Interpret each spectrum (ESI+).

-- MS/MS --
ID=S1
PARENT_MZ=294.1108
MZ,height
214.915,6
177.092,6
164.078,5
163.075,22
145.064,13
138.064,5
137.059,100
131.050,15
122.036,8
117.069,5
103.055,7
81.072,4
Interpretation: [M+Na]+ of C16H17NO3, probably Piperyline, O=C(C=CC=Cc1ccc2c(c1)OCO2)N1CCCC1. Another ion of the same compound would help confirm this. Confidence 0.77. Elutes at 5.7 min.
Fragment ions: 163.075 C10H11O2+ | 145.064 C10H9O+ | 137.059 C8H9O2+ | 131.050 C9H7O+ | 117.069 C9H9+ | 103.055 C8H7+

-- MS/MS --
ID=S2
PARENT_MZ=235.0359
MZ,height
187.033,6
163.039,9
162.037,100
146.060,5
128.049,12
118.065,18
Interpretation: Likely formula C11H10N2S2 ([M+H]+, ion C11H11N2S2+). Confidence 0.83. Elutes at 6.4 min.
Fragment ions: 187.033 C10H7N2S+ (CH4S lost) | 162.037 C9H8NS+ (C2H3NS lost) | 128.049 C9H6N+ | 118.065 C8H8N+
Candidates for C11H10N2S2 [M+H]+, with the chance of each: Cyclobrassinin, CSC1=NCc2c([nH]c3ccccc23)S1 45% | 2-methylsulfanyl-4,5-dihydro-[1,3]thiazino[5,6-b]indole, CSC1=NCc2[nH]c3ccccc3c2S1 12% | CSC1=NCc2c[nH]c3cccc(c23)S1 4% | other 39%

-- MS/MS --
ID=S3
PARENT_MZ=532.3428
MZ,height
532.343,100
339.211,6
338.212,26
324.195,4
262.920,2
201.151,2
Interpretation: Candidate ion formulas, none certain: C34H46NO4+, score 0.69. Assuming C34H46NO4+: fragments: 339.211 C26H27+, 338.212 C22H28NO2+, 324.195 C21H26NO2+. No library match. Elutes at 6.5 min.

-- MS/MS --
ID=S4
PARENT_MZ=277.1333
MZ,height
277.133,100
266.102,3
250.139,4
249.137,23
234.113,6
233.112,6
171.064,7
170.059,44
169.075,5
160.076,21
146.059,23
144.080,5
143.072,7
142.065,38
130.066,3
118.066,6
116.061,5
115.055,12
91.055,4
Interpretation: Losses from the precursor: CO to 249.137. Fragments with one fitting formula: 142.065 C10H8N+. No formula scored well. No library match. Elutes at 6.7 min.

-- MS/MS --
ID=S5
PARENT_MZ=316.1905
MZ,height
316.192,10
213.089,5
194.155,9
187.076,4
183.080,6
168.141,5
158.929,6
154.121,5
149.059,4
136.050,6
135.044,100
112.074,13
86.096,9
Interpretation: Composition C19H26NO3+; not identified further. A better scan would help confirm this. Confidence 0.95. Elutes at 6.8 min.
Fragment ions: 316.192 C19H26NO3+ precursor | 187.076 C12H11O2+ | 183.080 C13H11O+ | 149.059 C9H9O2+ | 135.044 C8H7O2+ | 86.096 C5H12N+

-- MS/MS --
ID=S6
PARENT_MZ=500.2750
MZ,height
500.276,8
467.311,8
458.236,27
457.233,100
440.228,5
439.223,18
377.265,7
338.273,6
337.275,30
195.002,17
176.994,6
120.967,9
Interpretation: A weak lead: LPE 18:2, C23H44NO7P, [M+Na]+. Confidence 0.51. Elutes at 6.8 min.
Fragment ions: 500.276 C23H44NNaO7P+ precursor | 457.233 C21H39NaO7P+ (C2H5N lost) | 439.223 C21H37NaO6P+ (C2H7NO lost) | 337.275 C21H37O3+ | 195.002 C3H9NaO6P+

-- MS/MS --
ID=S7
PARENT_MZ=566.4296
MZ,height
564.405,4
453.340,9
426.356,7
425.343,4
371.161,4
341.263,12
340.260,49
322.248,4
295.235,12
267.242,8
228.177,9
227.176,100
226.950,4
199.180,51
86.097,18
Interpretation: Tentatively Viscumamide, CCC(C)C1NC(=O)C(CC(C)C)NC(=O)C(C(C)CC)NC(=O)C(CC(C)C)NC(=O)C(CC(C)C)NC1=O or a related isomer (C30H55N5O5, [M+H]+). Confidence 0.52. Elutes at 7.3 min.
Fragment ions: 340.260 C18H34N3O3+ | 322.248 C18H32N3O2+ | 295.235 C12H31N4O4+ | 227.176 C12H23N2O2+ | 199.180 C11H23N2O+
Candidates for C30H55N5O5 [M+H]+, with the chance of each: CC(C)CC1NC(=O)C(CC(C)C)NC(=O)C(CC(C)C)NC(=O)C(CC(C)C)NC(=O)C(CC(C)C)NC1=O 19% | Viscumamide, CCC(C)C1NC(=O)C(CC(C)C)NC(=O)C(C(C)CC)NC(=O)C(CC(C)C)NC(=O)C(CC(C)C)NC1=O 13% | Clavatustide C, CCC(C)C1NC(=O)C(CC(C)C)NC(=O)C(CC(C)C)NC(=O)C(CC(C)C)NC(=O)C(C(C)CC)NC1=O 7% | Cyclo-(L-Ile-Leu-Leu-Leu-Leu), CCC(C)C1NC(=O)C(CC(C)C)NC(=O)C(CC(C)C)NC(=O)C(CC(C)C)NC(=O)C(CC(C)C)NC1=O 7% | other 54%

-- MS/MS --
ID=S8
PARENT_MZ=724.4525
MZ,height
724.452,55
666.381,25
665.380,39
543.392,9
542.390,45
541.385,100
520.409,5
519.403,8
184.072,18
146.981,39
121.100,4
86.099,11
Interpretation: Losses from the precursor: C3H9N to 665.380. Candidate ion formulas, none certain: C37H68NNaO9P+, score 0.22. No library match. Elutes at 7.6 min.

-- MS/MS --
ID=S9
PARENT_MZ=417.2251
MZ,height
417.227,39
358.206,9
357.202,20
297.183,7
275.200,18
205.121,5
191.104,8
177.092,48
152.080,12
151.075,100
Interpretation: [M+Na]+ of C22H34O6; probably CCCCCC(CC(CCc1ccc(OC)c(OC)c1)OC(C)=O)OC(C)=O or a near isomer. Confidence 0.73. Elutes at 7.6 min.
Fragment ions: 417.227 C22H34NaO6+ precursor | 357.202 C20H30NaO4+ (C2H4O2 lost) | 297.183 C18H26NaO2+ | 275.200 C18H27O2+ | 191.104 C10H16NaO2+ | 151.075 C9H11O2+
Candidates for C22H34O6 [M+Na]+, with the chance of each: CCCCCC(CC(CCc1ccc(OC)c(OC)c1)OC(C)=O)OC(C)=O 73% | other 27%

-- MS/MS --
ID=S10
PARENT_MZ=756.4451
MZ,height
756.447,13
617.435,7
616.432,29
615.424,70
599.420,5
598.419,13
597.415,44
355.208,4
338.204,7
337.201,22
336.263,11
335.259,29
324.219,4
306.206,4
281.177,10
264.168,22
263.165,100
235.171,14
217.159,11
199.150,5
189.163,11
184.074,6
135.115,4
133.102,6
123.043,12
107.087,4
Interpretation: Losses from the precursor: C2H8NO4P to 615.424. Fragments with one fitting formula: 133.102 C10H13+. No formula scored well. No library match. Elutes at 7.6 min.

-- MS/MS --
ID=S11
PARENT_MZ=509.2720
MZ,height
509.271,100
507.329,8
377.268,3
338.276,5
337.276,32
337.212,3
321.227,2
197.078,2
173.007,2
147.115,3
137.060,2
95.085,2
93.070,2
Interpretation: Fragments with one fitting formula: 137.060 C8H9O2+, 93.070 C7H9+. No formula scored well. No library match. Elutes at 7.8 min.

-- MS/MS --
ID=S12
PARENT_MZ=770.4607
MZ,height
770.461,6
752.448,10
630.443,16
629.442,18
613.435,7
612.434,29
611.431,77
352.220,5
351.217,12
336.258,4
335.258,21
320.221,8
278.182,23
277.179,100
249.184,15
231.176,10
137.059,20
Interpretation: Losses from the precursor: H2O to 752.448, C2H8NO4P to 629.442. No formula scored well. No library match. Elutes at 7.8 min.

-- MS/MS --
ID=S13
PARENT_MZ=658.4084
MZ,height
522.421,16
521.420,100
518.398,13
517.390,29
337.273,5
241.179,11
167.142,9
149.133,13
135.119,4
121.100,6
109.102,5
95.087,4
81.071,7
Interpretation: Ion formula probably C34H61NO9P+. Elutes at 7.8 min.
Fragment ions: 521.420 C32H57O5+ | 518.398 C28H57NO5P+ | 517.390 C32H53O5+ | 337.273 C21H37O3+ | 241.179 C14H25O3+ | 167.142 C11H19O+ | 149.133 C11H17+ | 109.102 C8H13+ | 81.071 C6H9+

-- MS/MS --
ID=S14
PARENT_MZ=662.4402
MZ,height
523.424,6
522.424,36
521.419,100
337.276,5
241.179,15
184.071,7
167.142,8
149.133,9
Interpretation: Ion formula probably C34H65NO9P+. Confidence 0.75. Elutes at 7.9 min.
Fragment ions: 521.419 C32H57O5+ | 241.179 C14H25O3+ | 149.133 C11H17+

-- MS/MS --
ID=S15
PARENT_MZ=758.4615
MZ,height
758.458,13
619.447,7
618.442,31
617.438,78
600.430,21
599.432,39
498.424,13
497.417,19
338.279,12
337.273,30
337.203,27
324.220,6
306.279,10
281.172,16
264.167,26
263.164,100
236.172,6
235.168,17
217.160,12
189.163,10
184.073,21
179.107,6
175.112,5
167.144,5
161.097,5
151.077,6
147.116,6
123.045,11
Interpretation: Ion formula probably C39H69NO11P+. Confidence 0.77. Elutes at 7.9 min.
Fragment ions: 758.458 C39H69NO11P+ precursor | 599.432 C37H59O6+ | 337.273 C21H37O3+ | 337.203 C22H27NO2+• | 306.279 C20H36NO+ | 263.164 C16H23O3+ | 235.168 C15H23O2+ | 184.073 C5H15NO4P+ | 179.107 C11H15O2+ | 175.112 C12H15O+ | 167.144 C11H19O+ | 161.097 C11H13O+ | 147.116 C11H15+ | 123.045 C7H7O2+

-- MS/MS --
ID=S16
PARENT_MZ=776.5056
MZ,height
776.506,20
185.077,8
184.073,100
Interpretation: Ion formula probably C40H75NO11P+. Confidence 0.64. Elutes at 8.3 min.
Fragment ions: 776.506 C40H75NO11P+ precursor | 184.073 C5H15NO4P+
Candidates for C40H74NO11P [M+H]+, with the chance of each: CCCCCCCCCCCCCC(=O)OCC(COP(=O)([O-])OCC[N+](C)(C)C)OC(=O)CC=CCC1C(O)CC(O)C1C=CC(O)CCCCC 7% | CCCCCCCCCCCCCC(=O)OC(COC(=O)CC=CCC1C(O)CC(O)C1C=CC(O)CCCCC)COP(=O)([O-])OCC[N+](C)(C)C 5% | other 88%

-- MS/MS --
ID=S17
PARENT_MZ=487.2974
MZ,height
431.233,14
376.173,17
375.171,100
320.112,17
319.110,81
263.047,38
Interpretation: Tentatively CC(C)(C)c1cc2c(c(C(C)(C)C)c1)OP(=O)(O)Oc1c(cc(C(C)(C)C)cc1C(C)(C)C)C2 (C29H43O4P, [M+H]+). Confidence 0.54. Elutes at 8.3 min.
Fragment ions: 431.233 C25H36O4P+ (C4H8 lost) | 375.171 C21H28O4P+ | 319.110 C17H20O4P+ | 263.047 C13H12O4P+
Candidates for C29H43O4P [M+H]+, with the chance of each: CC(C)(C)c1cc2c(c(C(C)(C)C)c1)OP(=O)(O)Oc1c(cc(C(C)(C)C)cc1C(C)(C)C)C2 54% | CC(C)(C)c1ccc2c(C(C)(C)C)c1Cc1c(C(C)(C)C)ccc(c1C(C)(C)C)OP(=O)(O)O2 4% | COP1(=O)Oc2c(cc(C(C)(C)C)cc2C(C)(C)C)-c2cc(C(C)(C)C)cc(C(C)(C)C)c2O1 4% | CC(C)(C)c1cc2c(c(C(C)(C)C)c1)Cc1c(cc(C(C)(C)C)cc1C(C)(C)C)OP(=O)(O)O2 4% | other 34%

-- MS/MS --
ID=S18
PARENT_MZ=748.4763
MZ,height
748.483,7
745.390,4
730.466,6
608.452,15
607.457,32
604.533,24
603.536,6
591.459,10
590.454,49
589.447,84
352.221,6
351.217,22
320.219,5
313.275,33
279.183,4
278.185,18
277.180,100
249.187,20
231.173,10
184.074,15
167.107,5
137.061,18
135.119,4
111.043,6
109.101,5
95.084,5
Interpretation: Ion formula probably C38H71NO11P+. Confidence 0.59. Elutes at 8.4 min.
Fragment ions: 748.483 C38H71NO11P+ precursor | 730.466 C38H69NO10P+ (H2O lost) | 608.452 C35H62NO7+ | 607.457 C36H63O7+ | 590.454 C32H65NO6P+ | 589.447 C36H61O6+ | 351.217 C20H31O5+ | 277.180 C17H25O3+ | 231.173 C16H23O+ | 184.074 C5H15NO4P+ | 167.107 C10H15O2+ | 109.101 C8H13+

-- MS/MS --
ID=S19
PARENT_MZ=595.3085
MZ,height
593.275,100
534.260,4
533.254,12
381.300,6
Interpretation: Ion formula probably C29H48NaO11+. A better scan would help confirm this. Some main peaks are unassigned, so the spectrum may be mixed. Elutes at 8.9 min.

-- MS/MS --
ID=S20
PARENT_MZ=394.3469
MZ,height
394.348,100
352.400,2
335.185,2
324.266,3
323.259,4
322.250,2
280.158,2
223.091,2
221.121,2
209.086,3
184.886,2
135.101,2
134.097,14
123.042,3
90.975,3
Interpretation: Tentatively DODPA, CC(C)(C)CC(C)(C)c1ccc(Nc2ccc(C(C)(C)CC(C)(C)C)cc2)cc1 (C28H43N, [M+H]+). Elutes at 10.6 min.

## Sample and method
Source given for the study: food metagenome
Mass spectrometer: maXis
Method: C18 RP-UHPLC, Bruker maXis Impact Q-TOF, positive mode LC-MS/MS
Material: food and beverage
Extract: ethanol
Project: Global Foodomics dataset 3500
